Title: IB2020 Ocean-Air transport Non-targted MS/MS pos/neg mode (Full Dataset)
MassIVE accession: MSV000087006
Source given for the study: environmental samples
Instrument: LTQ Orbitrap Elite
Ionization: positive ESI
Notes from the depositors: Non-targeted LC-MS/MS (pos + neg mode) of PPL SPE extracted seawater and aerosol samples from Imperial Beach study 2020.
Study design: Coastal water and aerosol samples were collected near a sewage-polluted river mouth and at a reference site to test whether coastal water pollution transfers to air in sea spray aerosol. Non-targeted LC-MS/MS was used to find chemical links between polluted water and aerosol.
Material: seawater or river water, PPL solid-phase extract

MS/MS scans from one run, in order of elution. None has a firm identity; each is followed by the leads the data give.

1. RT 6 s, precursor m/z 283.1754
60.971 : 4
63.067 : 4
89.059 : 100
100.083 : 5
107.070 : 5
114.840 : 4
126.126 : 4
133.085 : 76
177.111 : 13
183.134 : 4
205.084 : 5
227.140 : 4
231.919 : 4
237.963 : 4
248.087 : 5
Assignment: [M+H]+ of C12H26O7; probably Hexaethylene glycol, OCCOCCOCCOCCOCCOCCO or a near isomer. Class: Organooxygen compounds.
Peak assignments: 89.059: C4H9O2+; 107.070: C4H11O3+; 133.085: C6H13O3+; 177.111: C8H17O4+
Chance of each structure for C12H26O7 [M+H]+: Hexaethylene glycol, OCCOCCOCCOCCOCCOCCO: 0.43; none of these: 0.57

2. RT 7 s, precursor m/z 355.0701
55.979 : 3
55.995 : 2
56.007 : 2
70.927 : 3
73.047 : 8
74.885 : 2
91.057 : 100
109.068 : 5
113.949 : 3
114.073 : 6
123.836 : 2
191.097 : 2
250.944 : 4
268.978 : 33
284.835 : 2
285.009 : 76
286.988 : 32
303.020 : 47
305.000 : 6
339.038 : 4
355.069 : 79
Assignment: Reads as siloxane background ion. This scan alone may not settle the call.

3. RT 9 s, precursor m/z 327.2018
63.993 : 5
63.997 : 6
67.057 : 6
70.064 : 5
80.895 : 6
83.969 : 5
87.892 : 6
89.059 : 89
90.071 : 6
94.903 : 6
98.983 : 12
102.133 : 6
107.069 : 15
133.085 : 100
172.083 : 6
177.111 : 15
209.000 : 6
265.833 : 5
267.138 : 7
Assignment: C14H30O8, seen as [M+H]+; assigned to heptaethylene glycol, OCCOCCOCCOCCOCCOCCOCCO. Class: Organooxygen compounds. This scan alone may not settle the call.
Peak assignments: 89.059: C4H9O2+ (*CCOCCO); 107.069: C4H11O3+ (*OCCOCCO); 133.085: C6H13O3+ (*CCOCCOCCO); 177.111: C8H17O4+ (*CCOCCOCCOCCO)
Chance of each structure for C14H30O8 [M+H]+: heptaethylene glycol, OCCOCCOCCOCCOCCOCCOCCO: 0.92; none of these: 0.08

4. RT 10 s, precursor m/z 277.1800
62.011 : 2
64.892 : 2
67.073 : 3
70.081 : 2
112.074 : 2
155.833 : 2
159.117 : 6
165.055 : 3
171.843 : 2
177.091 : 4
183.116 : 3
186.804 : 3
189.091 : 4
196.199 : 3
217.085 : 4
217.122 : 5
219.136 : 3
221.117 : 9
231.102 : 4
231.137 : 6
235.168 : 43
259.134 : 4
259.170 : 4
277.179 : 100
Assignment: Likely formula C17H24O3 ([M+H]+, ion C17H25O3+). This scan alone may not settle the call.
Peak assignments: 159.117: C12H15+; 177.091: C11H13O2+; 183.116: C14H15+ (loss of C3H10O3); 189.091: C12H13O2+ (loss of C5H12O); 217.122: C14H17O2+ (loss of C3H8O); 231.137: C15H19O2+ (loss of C2H6O); 235.168: C15H23O2+ (loss of C2H2O); 277.179: C17H25O3+ (precursor)

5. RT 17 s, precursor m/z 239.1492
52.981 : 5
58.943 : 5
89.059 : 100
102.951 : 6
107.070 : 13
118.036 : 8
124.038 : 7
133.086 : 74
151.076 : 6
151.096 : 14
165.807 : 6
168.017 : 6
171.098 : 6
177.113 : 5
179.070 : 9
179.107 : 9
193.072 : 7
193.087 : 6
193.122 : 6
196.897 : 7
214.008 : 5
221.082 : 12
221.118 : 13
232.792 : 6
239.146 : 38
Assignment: Likely pentaethylene glycol, OCCOCCOCCOCCOCCO (C10H22O6, [M+H]+). Class: Organooxygen compounds. This scan alone may not settle the call.
Peak assignments: 89.059: C4H9O2+ (*CCOCCO); 107.070: C4H11O3+ (*OCCOCCO); 133.086: C6H13O3+ (*CCOCCOCCO); 151.076: C9H11O2+ (loss of CH12O4); 151.096: C6H15O4+ (*OCCOCCOCCO); 239.146: C10H23O6+ (precursor)
Chance of each structure for C10H22O6 [M+H]+: pentaethylene glycol, OCCOCCOCCOCCOCCO: 0.83; none of these: 0.17

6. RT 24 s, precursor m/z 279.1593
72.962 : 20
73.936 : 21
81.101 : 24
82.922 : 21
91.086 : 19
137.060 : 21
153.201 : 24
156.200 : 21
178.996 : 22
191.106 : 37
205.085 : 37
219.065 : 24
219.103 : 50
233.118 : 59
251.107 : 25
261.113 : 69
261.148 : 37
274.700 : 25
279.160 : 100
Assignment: Ion formula probably C16H23O4+.

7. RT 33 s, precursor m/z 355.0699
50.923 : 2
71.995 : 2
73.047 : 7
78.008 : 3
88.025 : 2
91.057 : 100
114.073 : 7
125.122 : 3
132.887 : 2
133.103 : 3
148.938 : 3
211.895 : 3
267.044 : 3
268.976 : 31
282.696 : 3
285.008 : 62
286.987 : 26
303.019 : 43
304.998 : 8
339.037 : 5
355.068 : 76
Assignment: Reads as siloxane background ion. This scan alone may not settle the call.

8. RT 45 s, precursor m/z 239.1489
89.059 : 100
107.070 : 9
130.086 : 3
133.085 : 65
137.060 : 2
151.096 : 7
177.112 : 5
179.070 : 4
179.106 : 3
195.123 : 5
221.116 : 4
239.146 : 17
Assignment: [M+H]+ of C10H22O6; best candidate, uncertain: pentaethylene glycol, OCCOCCOCCOCCOCCO. Class: Organooxygen compounds.
Peak assignments: 89.059: C4H9O2+; 107.070: C4H11O3+; 133.085: C6H13O3+; 151.096: C6H15O4+ (loss of C4H8O2); 177.112: C8H17O4+ (loss of C2H6O2); 195.123: C8H19O5+ (loss of C2H4O); 239.146: C10H23O6+ (precursor)
Chance of each structure for C10H22O6 [M+H]+: pentaethylene glycol, OCCOCCOCCOCCOCCO: 0.61; none of these: 0.39

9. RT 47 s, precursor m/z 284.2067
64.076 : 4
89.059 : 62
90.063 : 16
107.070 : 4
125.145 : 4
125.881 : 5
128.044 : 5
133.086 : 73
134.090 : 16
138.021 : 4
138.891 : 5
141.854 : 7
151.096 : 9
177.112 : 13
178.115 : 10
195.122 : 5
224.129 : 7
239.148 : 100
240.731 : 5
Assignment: Likely formula C12H26O6 ([M+NH4]+, ion C12H30NO6+). This scan alone may not settle the call.
Peak assignments: 89.059: C4H9O2+; 107.070: C4H11O3+; 133.086: C6H13O3+; 151.096: C6H15O4+; 195.122: C8H19O5+ (loss of C4H11NO); 239.148: C10H23O6+ (loss of C2H7N)

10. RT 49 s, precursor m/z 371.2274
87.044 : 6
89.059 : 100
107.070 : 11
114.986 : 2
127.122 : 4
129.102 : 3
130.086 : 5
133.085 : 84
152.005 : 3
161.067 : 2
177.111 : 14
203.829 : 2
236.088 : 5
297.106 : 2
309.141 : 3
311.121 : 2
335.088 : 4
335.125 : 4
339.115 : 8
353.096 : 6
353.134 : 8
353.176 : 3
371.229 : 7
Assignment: [M+H]+ of C16H34O9; best candidate, uncertain: Octaethylene glycol, OCCOCCOCCOCCOCCOCCOCCOCCO. This scan alone may not settle the call.
Peak assignments: 87.044: C4H7O2+; 89.059: C4H9O2+; 107.070: C4H11O3+; 133.085: C6H13O3+; 177.111: C8H17O4+; 371.229: C16H35O9+ (precursor)
Chance of each structure for C16H34O9 [M+H]+: Octaethylene glycol, OCCOCCOCCOCCOCCOCCOCCOCCO: 0.70; none of these: 0.30

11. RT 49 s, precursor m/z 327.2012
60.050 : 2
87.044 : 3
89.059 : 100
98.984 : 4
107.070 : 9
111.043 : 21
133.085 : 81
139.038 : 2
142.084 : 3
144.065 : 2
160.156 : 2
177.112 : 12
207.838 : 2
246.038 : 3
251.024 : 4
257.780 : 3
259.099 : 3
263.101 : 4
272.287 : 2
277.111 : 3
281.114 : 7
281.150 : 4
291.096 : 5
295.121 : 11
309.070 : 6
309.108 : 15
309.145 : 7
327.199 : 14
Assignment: C14H30O8, seen as [M+H]+; assigned to heptaethylene glycol, OCCOCCOCCOCCOCCOCCOCCO. Class: Organooxygen compounds. This scan alone may not settle the call.
Peak assignments: 89.059: C4H9O2+ (*CCOCCO); 107.070: C4H11O3+ (*OCCOCCO); 111.043: C6H7O2+; 133.085: C6H13O3+ (*CCOCCOCCO); 177.112: C8H17O4+ (*CCOCCOCCOCCO); 327.199: C14H31O8+ (precursor)
Chance of each structure for C14H30O8 [M+H]+: heptaethylene glycol, OCCOCCOCCOCCOCCOCCOCCO: 0.92; none of these: 0.08

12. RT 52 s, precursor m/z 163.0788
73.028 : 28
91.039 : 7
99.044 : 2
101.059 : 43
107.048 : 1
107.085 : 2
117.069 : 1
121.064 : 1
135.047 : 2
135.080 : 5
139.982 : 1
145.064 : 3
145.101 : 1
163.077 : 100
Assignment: Ion formula probably C7H15O2S+.
Peak assignments: 73.028: C3H5O2+ (loss of C4H10S); 99.044: C5H7O2+ (loss of C2H8S); 101.059: C5H9O2+ (loss of C2H6S); 163.077: C7H15O2S+ (precursor)

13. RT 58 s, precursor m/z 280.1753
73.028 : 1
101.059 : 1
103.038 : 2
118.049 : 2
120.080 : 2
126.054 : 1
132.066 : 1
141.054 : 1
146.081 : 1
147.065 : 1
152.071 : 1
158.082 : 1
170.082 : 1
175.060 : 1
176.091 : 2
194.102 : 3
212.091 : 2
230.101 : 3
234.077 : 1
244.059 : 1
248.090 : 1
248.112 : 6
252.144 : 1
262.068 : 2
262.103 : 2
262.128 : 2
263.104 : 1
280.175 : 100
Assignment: Ion formula probably C12H26NO6+. Another ion of the same compound would help confirm this.

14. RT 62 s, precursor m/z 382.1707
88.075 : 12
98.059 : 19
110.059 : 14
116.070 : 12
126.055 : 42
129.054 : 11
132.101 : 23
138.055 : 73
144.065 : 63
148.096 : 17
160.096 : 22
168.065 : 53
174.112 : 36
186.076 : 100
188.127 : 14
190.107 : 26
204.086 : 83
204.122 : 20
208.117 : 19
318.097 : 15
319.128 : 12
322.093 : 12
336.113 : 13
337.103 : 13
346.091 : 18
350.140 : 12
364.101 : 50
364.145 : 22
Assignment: Likely formula C15H27NO10 ([M+H]+, ion C15H28NO10+).
Peak assignments: 88.075: C4H10NO+; 98.059: C5H8NO+; 110.059: C6H8NO+; 116.070: C5H10NO2+; 126.055: C6H8NO2+; 129.054: C6H9O3+; 132.101: C6H14NO2+; 138.055: C7H8NO2+; 144.065: C6H10NO3+; 148.096: C6H14NO3+; 160.096: C7H14NO3+; 168.065: C8H10NO3+; 174.112: C8H16NO3+; 186.076: C8H12NO4+; 188.127: C9H18NO3+; 190.107: C8H16NO4+; 204.086: C8H14NO5+; 204.122: C9H18NO4+; 208.117: C8H18NO5+
Chance of each structure for C15H27NO10 [M+H]+: alpha-Fucp-(1->3)-GlcpNAcOMe, COC1OC(CO)C(O)C(OC2OC(C)C(O)C(O)C2O)C1NC(C)=O: 0.10; COC1OC(CO)C(OC2OC(C)C(O)C(O)C2O)C(O)C1NC(C)=O: 0.04; none of these: 0.86

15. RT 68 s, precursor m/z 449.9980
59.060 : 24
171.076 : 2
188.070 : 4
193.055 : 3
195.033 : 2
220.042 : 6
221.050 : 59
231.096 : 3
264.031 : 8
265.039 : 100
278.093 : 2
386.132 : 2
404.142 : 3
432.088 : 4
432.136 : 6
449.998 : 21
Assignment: Fragments with one fitting formula: 59.060 C2H7N2+. Candidate ion formulas, none certain: C18H13ClN3O5S2+ (67% of fragment height).
